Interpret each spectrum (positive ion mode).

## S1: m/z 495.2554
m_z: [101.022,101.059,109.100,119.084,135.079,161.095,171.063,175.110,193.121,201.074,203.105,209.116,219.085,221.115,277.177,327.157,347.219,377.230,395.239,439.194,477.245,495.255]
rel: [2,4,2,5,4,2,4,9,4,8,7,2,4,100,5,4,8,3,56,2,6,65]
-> Candidate ion formulas, none certain: C26H39O9+ (score 0.88, explains 96%); C27H35N4O5+ (score 0.09, explains 100%). Fragments with one fitting formula: 119.084 C9H11+. RT = 536 s

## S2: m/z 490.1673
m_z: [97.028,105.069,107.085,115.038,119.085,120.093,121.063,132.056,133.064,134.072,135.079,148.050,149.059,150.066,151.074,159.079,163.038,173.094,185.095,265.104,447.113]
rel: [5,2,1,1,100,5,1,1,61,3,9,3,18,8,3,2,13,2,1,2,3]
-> Candidate ion formulas, none certain: C24H28NO10+ (score 0.83, explains 100%). Fragments with one fitting formula: 119.085 C9H11+. RT = 540 s

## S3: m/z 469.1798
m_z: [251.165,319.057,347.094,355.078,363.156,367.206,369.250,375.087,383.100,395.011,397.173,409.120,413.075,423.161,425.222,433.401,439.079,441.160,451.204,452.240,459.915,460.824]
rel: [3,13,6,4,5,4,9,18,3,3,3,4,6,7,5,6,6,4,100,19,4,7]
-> Ion formula probably C24H30NaO8+. A better scan would help confirm this. Some main peaks are unassigned, so the spectrum may be mixed. RT = 542 s

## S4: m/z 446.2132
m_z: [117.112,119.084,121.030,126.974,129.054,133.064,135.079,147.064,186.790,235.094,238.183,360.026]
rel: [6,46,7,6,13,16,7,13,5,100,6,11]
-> C24H32NO7+; most likely C24H28O7 as [M+NH4]+. No structure assigned. RT = 545 s

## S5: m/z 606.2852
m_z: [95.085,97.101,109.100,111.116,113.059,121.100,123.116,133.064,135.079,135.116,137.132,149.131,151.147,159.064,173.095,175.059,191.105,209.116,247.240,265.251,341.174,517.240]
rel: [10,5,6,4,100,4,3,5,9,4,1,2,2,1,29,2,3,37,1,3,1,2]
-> C31H44NO11+; most likely C31H40O11 as [M+NH4]+. No structure assigned. Class: Benzene and substituted derivatives. RT = 546 s

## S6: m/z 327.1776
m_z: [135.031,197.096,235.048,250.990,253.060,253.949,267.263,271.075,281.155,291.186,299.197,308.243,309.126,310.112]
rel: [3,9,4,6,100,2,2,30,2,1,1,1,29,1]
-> Ion formula probably C17H27O6+. A better scan would help confirm this. Some main peaks are unassigned, so the spectrum may be mixed. RT = 547 s

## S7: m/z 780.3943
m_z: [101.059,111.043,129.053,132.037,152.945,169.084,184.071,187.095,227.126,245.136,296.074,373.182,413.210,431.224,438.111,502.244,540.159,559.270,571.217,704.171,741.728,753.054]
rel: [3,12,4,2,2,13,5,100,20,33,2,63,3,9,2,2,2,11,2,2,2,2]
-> C36H62NO17+; most likely C36H58O17 as [M+NH4]+. No structure assigned. RT = 548 s

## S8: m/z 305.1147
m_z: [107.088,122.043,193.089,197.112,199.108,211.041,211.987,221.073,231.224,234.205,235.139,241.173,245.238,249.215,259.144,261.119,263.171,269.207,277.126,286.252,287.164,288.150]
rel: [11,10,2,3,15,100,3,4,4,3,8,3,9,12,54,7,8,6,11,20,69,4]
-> Composition C20H17O3+; not identified further. A better scan would help confirm this. RT = 555 s

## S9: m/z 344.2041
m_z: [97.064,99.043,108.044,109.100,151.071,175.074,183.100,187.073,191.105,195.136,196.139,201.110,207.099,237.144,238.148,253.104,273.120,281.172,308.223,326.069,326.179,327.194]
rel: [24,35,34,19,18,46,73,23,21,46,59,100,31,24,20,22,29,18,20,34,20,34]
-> Ion formula probably C17H30NO6+. RT = 556 s

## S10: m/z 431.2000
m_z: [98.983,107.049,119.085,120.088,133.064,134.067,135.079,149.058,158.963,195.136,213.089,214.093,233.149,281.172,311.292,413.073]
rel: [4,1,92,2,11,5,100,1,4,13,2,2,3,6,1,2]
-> Fragments with one fitting formula: 119.085 C9H11+. RT = 559 s

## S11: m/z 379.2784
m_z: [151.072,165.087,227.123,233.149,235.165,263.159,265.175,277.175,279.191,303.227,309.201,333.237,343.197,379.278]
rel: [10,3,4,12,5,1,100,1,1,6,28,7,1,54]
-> Candidate ion formulas, none certain: C21H40NaO4+ (score 0.21, explains 97%). RT = 560 s

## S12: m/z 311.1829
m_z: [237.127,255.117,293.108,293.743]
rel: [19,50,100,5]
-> Ion formula probably C17H27O5+. A better scan would help confirm this. Some main peaks are unassigned, so the spectrum may be mixed. RT = 564 s

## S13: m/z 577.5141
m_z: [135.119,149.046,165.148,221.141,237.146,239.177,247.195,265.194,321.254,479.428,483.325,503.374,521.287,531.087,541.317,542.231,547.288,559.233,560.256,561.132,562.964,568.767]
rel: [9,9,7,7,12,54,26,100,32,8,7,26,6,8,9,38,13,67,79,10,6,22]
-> Composition C37H69O4+; not identified further. A better scan would help confirm this. RT = 565 s

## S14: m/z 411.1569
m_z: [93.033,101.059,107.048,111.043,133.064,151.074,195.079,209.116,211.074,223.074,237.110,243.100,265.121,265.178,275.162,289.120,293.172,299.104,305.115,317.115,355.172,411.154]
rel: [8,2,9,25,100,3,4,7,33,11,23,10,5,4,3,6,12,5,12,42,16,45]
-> Candidate ion formulas, none certain: C24H27O4S+ (score 0.15, explains 94%). Fragments with one fitting formula: 107.048 C7H7O+, 93.033 C6H5O+. RT = 566 s

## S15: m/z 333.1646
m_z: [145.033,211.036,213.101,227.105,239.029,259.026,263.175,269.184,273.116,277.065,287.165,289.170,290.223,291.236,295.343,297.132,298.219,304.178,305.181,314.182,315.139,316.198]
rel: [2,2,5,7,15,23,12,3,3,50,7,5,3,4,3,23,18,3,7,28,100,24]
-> Ion formula probably C17H26NaO5+. A better scan would help confirm this. Some main peaks are unassigned, so the spectrum may be mixed. RT = 568 s

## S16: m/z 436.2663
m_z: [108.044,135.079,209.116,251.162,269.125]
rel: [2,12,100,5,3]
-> [M+NH4]+ of C24H34O6, probably CC(C)OCC(O)COc1ccc(C(C)(C)c2ccc(OCC(O)CO)cc2)cc1. Class: Benzene and substituted derivatives. RT = 571 s.
Candidates for C24H34O6 [M+NH4]+, with the chance of each: 0.78 CC(C)OCC(O)COc1ccc(C(C)(C)c2ccc(OCC(O)CO)cc2)cc1 | 0.22 something else

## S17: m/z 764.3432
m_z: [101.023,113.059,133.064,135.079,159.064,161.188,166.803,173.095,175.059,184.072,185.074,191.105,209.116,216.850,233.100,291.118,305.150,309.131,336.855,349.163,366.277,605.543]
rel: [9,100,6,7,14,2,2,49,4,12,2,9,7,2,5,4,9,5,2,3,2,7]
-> C38H54NO15+; most likely C38H50O15 as [M+NH4]+. No structure assigned. RT = 573 s

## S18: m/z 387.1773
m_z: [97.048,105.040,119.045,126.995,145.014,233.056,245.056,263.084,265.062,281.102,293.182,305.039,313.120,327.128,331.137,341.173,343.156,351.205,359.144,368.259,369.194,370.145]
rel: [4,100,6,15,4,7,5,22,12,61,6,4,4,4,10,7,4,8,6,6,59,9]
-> Ion formula probably C22H27O6+. A better scan would help confirm this. Some main peaks are unassigned, so the spectrum may be mixed. RT = 575 s

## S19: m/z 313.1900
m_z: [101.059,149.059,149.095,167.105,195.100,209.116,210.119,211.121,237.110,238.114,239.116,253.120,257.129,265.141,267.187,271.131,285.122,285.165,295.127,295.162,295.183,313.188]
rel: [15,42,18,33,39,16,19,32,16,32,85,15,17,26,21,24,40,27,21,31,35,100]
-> Neutral losses: C4H8 to 257.129. Fragments with one fitting formula: 149.095 C10H13O+. RT = 576 s

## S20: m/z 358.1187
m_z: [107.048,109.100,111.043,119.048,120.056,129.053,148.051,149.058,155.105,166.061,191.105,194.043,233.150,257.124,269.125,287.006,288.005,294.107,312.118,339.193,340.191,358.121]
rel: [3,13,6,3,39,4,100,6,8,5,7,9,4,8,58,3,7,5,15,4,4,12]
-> Candidate ion formulas, none certain: C18H20N3O3S+ (score 0.58, explains 69%). The first would be C18H19N3O3S as [M+H]+. Fragments with one fitting formula: 109.100 C8H13+. RT = 577 s

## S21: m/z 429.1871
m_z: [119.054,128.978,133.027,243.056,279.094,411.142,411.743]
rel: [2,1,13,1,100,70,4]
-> Ion formula probably C24H29O7+. A better scan would help confirm this. Some main peaks are unassigned, so the spectrum may be mixed. RT = 582 s

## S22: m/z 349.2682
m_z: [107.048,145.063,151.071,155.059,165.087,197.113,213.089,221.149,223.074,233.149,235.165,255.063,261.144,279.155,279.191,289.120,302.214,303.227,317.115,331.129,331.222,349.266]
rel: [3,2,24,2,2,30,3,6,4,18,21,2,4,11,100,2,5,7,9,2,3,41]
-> Candidate ion formulas, none certain: C20H38NaO3+ (score 0.14, explains 66%). RT = 586 s

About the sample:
Source: Homo sapiens
MS platform: LTQ Orbitrap Velos
Preparation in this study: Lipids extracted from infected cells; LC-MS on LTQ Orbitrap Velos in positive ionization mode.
Dose: MOI 5
Method: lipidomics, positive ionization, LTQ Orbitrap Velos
Treatment: mock infection
Material: cells
Strain: 2B4
Time: 0 h post-infection
Data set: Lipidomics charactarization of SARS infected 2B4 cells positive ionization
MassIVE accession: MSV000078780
